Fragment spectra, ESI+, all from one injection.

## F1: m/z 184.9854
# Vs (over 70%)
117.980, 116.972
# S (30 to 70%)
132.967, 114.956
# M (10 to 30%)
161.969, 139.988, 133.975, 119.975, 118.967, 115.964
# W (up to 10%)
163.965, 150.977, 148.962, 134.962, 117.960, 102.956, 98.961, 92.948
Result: Reads as inorganic or metal-containing ion. It comes off at 655 s.

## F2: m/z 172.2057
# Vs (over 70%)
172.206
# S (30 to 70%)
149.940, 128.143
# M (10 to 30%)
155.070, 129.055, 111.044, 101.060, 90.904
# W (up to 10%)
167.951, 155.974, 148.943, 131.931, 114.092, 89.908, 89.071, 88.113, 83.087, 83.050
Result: C11H26N+; most likely C11H25N as [M+H]+. No structure assigned. It comes off at 656 s.

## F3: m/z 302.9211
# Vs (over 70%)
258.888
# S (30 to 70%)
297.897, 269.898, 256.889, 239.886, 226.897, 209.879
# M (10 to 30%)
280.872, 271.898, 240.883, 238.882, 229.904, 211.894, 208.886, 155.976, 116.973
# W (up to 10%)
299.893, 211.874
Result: Reads as inorganic or metal-containing ion. It comes off at 656 s.

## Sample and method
Organism: Homo sapiens
Acquired on: Q Exactive
Study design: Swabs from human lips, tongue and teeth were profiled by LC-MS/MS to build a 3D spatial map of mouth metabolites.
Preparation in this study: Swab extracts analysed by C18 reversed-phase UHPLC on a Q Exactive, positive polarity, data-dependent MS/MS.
Material: mouth swab
Method: C18 RP-UHPLC, Q Exactive, positive mode
Project: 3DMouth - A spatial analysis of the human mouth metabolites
Tags: Human, Swab, Mouth, Teeth
